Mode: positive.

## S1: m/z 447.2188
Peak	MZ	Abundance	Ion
1	83.0850	5	C6H11+
2	90.9759	2
3	100.9453	1
4	103.0383	2	C4H7O3+
5	142.9376	8
6	155.1423	2	C10H19O+
7	185.1525	6	C11H21O2+
8	215.0511	5	C7H12NaO6+
9	245.0622	5	C8H14NaO7+
10	250.0491	2
11	275.0750	2
12	311.1244	38
13	311.1582	3
14	327.1755	28	C15H28NaO6+
15	357.1872	7
16	379.1112	2
17	387.1970	15	C17H32NaO8+ (loss of C2H4O2)
18	417.2071	24	C18H34NaO9+ (loss of CH2O)
19	447.2173	100	C19H36NaO10+ (precursor)
Tentative composition C19H36NaO10+. This ion alone may not settle the call. RT = 6.9 min

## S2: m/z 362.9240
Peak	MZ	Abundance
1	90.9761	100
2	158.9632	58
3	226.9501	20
Reads as inorganic or metal-containing ion. RT = 6.8 min

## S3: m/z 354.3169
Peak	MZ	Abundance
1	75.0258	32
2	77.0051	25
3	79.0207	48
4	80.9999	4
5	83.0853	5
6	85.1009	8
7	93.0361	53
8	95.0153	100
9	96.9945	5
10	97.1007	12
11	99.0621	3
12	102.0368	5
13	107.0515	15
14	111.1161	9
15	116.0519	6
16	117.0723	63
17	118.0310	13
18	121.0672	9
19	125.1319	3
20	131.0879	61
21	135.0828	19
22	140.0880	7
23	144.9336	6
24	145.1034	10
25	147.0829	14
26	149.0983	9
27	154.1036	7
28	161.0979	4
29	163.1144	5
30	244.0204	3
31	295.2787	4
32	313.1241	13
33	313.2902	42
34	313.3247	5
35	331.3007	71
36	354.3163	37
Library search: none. No confident formula. RT = 6.8 min

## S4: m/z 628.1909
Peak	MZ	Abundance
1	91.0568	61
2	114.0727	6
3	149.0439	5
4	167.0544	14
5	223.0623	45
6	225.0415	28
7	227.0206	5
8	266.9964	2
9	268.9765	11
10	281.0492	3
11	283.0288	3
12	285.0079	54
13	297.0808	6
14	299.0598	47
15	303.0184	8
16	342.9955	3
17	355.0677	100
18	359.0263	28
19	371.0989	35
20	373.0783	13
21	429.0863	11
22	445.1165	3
Reads as siloxane background ion. RT = 6.6 min

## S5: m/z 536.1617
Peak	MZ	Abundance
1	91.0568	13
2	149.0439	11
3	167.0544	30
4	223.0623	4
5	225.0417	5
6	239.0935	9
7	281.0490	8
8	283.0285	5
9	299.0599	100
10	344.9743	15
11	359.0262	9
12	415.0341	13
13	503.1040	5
Reads as siloxane background ion. RT = 6.9 min

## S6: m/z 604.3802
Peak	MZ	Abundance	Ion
1	87.0436	36	C4H7O2+
2	121.0640	17	C8H9O+
3	163.0743	12	C10H11O2+
4	177.1263	100	C12H17O+ from *Cc1cc(C)c(O)c(C(C)(C)C)c1
5	207.1003	58	C12H15O3+
6	219.1367	8	C14H19O2+ from *C(=O)CCc1cc(C)c(O)c(C(C)(C)C)c1
7	263.1626	63	C16H23O3+ from *CCOC(=O)CCc1cc(C)c(O)c(C(C)(C)C)c1
8	475.2290	3
[M+NH4]+ of C34H50O8, probably Cc1cc(CCC(=O)OCCOCCOCCOC(=O)CCc2cc(C)c(O)c(C(C)(C)C)c2)cc(C(C)(C)C)c1O. Class: Benzene and substituted derivatives. RT = 6.7 min.
Candidates for C34H50O8 [M+NH4]+, with the chance of each: 0.85 Cc1cc(CCC(=O)OCCOCCOCCOC(=O)CCc2cc(C)c(O)c(C(C)(C)C)c2)cc(C(C)(C)C)c1O | 0.15 something else

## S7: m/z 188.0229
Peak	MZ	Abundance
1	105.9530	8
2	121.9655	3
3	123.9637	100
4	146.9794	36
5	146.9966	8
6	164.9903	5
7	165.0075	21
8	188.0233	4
Reads as iron adduct ion (FeC5H12N2O2+). RT = 6.7 min

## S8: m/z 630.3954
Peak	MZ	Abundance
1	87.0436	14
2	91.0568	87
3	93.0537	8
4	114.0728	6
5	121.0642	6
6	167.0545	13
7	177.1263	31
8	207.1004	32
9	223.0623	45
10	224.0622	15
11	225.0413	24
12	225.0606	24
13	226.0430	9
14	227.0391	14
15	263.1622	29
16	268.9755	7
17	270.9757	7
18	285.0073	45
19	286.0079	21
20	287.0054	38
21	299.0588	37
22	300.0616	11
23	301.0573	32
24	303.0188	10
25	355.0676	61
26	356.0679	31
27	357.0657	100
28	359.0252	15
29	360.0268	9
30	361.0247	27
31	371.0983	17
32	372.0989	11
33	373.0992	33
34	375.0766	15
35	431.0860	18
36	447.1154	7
Tentative composition C36H56NO8+. Some main peaks are unassigned, so the spectrum may be mixed. RT = 6.6 min

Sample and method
MS platform: Q Exactive
Run type: blank
Project: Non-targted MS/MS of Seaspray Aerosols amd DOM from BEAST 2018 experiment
